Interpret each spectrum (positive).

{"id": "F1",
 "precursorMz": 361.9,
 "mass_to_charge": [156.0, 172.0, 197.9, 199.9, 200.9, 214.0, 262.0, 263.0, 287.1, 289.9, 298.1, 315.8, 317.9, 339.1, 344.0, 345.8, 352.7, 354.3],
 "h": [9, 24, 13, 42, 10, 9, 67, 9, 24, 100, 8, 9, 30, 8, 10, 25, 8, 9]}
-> Reads as inorganic or metal-containing ion. Elutes at 1118 s.

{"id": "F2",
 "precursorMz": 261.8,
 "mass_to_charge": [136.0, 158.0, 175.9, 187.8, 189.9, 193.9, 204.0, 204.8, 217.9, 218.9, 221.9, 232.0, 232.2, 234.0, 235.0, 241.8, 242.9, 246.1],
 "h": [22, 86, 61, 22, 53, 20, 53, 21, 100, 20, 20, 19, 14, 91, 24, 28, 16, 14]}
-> Reads as inorganic or metal-containing ion. Elutes at 1135 s.

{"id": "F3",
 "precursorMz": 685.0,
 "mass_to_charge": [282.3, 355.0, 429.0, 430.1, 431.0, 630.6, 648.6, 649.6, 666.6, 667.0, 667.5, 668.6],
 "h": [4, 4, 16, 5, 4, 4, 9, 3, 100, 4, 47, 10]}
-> Reads as inorganic or metal-containing ion. Elutes at 1067 s.

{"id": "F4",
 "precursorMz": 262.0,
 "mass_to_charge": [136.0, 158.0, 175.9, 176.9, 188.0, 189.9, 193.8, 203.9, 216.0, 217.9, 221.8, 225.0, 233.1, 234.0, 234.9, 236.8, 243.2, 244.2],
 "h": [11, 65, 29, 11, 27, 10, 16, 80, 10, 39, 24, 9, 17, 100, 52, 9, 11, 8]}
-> Reads as inorganic or metal-containing ion. Elutes at 182 s.

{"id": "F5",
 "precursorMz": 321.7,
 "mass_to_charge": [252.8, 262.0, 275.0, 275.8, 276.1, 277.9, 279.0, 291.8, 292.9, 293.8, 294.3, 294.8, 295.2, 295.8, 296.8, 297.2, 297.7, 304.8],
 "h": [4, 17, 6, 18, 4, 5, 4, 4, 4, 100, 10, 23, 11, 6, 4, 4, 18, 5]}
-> Reads as inorganic or metal-containing ion. Elutes at 1126 s.

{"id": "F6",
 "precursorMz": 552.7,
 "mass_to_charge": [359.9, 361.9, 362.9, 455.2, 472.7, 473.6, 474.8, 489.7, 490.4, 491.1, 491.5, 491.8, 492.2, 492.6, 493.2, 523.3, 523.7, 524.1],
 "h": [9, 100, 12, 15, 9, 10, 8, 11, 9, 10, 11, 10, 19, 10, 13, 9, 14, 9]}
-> Reads as inorganic or metal-containing ion. Elutes at 1092 s.

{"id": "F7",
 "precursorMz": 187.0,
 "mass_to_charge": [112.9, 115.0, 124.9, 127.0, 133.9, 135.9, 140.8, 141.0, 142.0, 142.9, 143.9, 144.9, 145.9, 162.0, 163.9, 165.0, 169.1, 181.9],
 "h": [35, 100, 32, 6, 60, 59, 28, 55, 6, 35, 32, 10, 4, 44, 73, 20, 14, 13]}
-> Reads as inorganic or metal-containing ion. Elutes at 1160 s.

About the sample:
Species: Fungi
Instrument: amaZon X
Preparation in this study: Crude extracts of fungal strains in pure culture analysed by UPLC-ESI-MS/MS on an amaZon X ion trap.
Run details: setting: root endosphere isolate; material: crude extract of pure fungal culture; method: UPLC-ESI-MS/MS, amaZon X
Study: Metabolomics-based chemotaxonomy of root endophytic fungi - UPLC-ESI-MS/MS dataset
Tags: Endophytes, Fungi
Repository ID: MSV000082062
